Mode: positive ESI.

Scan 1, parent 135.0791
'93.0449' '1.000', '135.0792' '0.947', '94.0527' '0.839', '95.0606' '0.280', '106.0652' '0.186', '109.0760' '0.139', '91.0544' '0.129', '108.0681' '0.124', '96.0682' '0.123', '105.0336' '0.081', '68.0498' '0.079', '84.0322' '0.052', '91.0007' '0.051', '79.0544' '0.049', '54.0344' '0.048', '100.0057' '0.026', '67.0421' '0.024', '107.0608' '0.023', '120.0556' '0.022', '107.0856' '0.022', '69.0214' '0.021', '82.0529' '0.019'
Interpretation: Precursor loses HCN to 108.0681. By mass alone: 106.0652 C7H8N+, 95.0606 C5H7N2+, 93.0449 C5H5N2+, 91.0544 C7H7+, 68.0498 C4H6N+. RT = 7.6 min

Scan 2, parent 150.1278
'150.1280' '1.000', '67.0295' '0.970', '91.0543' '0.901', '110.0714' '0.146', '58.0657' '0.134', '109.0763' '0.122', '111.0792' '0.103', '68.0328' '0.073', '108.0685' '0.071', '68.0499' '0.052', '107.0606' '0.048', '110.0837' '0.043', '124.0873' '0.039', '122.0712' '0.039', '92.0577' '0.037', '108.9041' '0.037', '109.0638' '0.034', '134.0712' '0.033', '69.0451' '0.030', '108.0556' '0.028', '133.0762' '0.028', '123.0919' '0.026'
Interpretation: Ion formula C10H16N+; adduct and structure open. RT = 7.6 min

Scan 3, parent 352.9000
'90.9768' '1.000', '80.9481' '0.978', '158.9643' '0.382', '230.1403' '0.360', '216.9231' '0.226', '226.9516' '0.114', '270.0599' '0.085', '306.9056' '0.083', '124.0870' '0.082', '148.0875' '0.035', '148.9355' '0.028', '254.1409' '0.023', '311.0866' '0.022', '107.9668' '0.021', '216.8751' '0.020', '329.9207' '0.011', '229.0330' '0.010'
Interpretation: Likely inorganic or metal-containing ion. A better scan would help confirm this. (p = 0.78). RT = 7.7 min

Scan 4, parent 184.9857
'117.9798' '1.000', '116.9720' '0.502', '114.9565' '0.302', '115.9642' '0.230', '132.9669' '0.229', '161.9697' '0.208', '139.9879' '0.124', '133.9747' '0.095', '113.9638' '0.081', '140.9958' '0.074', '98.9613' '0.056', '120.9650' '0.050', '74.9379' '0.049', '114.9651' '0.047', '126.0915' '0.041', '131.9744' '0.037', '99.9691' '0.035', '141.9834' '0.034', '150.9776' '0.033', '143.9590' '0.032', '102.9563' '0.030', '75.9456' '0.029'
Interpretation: Likely inorganic or metal-containing ion. (p = 0.80). RT = 7.7 min

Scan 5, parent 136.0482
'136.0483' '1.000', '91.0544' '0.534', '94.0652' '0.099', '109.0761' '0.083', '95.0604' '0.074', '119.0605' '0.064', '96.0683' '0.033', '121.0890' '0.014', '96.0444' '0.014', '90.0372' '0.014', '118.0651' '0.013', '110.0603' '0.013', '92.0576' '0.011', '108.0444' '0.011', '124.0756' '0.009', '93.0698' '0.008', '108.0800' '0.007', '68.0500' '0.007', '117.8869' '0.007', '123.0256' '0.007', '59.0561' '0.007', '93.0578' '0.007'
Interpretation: Ion formula C4H7N3NaO+; adduct and structure open. Another ion of the same compound would help confirm this. RT = 7.7 min

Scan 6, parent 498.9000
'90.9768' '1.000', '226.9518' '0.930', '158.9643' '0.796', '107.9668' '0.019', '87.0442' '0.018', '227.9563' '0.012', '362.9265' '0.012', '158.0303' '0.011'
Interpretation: Likely salt cluster ion: C7H3O10F6Na6+. (p = 0.96). RT = 7.7 min

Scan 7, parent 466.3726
'89.0598' '1.000', '239.1489' '0.942' "C10H23O6+", '133.0860' '0.903', '73.0287' '0.697' "C3H5O2+", '71.0859' '0.515' "C5H11+", '57.0704' '0.397' "C4H9+", '85.1013' '0.254' "C6H13+", '421.3523' '0.221' "C23H49O6+", '177.1121' '0.198', '64.9779' '0.102', '162.9983' '0.080', '267.1449' '0.071' "C11H23O7+", '90.9767' '0.068', '455.9366' '0.059', '87.0443' '0.057' "C4H7O2+", '97.1013' '0.053' "C7H13+"
Interpretation: C24H52NO7+; most likely C24H48O7 as [M+NH4]+. No structure assigned. Likely class: Carboxylic acids and derivatives. A better scan would help confirm this. (p = 0.80). RT = 7.6 min.
Ranked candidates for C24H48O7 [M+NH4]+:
CCCCCCCCCCCCCC(=O)OCCOCCOCCOCCOCCO (0.05)
CCCCCCCCCCCCCOCCOCCOCCOCCOCCOC=O (in silico) (0.05)
CCCCCCCCCCCCOCCOCCOCCOCCOCCOC(C)=O (0.03)
not listed (0.87)

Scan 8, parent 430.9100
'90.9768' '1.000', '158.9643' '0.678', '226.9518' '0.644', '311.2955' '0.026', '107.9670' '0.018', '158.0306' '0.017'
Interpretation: Likely inorganic or metal-containing ion. (p = 0.80). RT = 7.7 min

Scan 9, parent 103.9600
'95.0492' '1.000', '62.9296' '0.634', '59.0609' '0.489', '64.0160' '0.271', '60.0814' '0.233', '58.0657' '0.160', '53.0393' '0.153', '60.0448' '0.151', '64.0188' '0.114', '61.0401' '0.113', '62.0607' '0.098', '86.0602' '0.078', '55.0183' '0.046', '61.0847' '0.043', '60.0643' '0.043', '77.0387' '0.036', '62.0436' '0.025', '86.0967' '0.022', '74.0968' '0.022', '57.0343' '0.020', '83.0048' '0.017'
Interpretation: Likely inorganic or metal-containing ion. A better scan would help confirm this. (p = 0.78). RT = 7.6 min

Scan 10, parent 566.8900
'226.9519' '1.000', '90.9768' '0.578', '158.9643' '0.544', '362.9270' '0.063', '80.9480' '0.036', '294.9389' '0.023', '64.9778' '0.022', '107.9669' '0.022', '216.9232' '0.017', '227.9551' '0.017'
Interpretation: Likely inorganic or metal-containing ion. (p = 0.80). RT = 7.7 min

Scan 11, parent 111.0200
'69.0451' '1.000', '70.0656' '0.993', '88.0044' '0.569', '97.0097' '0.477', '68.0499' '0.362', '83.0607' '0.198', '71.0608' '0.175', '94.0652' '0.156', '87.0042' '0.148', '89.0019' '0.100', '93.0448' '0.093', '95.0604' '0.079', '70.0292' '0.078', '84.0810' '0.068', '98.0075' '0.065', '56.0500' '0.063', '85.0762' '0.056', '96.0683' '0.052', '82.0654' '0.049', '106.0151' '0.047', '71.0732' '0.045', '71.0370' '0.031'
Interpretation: No confident match or formula. RT = 7.6 min

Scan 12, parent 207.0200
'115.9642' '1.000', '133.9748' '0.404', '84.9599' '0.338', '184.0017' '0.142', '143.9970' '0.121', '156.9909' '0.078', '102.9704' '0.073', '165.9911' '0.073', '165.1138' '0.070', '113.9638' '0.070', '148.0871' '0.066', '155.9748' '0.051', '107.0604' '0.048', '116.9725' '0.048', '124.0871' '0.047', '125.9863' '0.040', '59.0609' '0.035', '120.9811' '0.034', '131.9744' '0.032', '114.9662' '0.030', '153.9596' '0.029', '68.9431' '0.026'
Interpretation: Likely inorganic or metal-containing ion. (p = 0.80). RT = 7.7 min

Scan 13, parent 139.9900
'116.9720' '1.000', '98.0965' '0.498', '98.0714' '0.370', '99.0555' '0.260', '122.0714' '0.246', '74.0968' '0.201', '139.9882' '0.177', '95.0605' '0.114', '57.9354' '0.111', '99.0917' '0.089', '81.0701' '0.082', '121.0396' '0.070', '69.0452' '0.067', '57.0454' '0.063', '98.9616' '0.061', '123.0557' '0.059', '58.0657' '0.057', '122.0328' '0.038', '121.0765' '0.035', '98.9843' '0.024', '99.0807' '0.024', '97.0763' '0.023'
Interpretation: Likely inorganic or metal-containing ion. A better scan would help confirm this. (p = 0.78). RT = 7.7 min

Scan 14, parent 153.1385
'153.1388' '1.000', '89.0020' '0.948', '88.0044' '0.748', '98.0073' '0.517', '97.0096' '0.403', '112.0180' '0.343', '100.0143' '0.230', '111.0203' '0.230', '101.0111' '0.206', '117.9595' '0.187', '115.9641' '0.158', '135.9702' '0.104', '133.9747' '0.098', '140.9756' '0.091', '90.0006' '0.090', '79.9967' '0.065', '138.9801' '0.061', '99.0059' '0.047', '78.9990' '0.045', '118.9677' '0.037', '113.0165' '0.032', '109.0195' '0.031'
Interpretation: Ion formula probably C9H17N2+. A better scan would help confirm this. Much of the strong signal is not assigned to this ion. RT = 7.7 min

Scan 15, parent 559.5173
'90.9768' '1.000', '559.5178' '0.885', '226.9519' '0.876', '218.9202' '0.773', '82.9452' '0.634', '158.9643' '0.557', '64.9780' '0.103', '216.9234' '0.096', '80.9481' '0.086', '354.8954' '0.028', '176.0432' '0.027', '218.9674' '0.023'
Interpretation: Likely inorganic or metal-containing ion. (p = 0.80). RT = 7.7 min

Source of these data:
Organism: Homo sapiens
Instrument: Q Exactive
Run details: clinical group: healthy; extract: methanol; material: urine; method: C18 positive ESI, Q Exactive
Data set: Amerindians UrbanizationGradient
Keywords: feces, urine, skin, urban
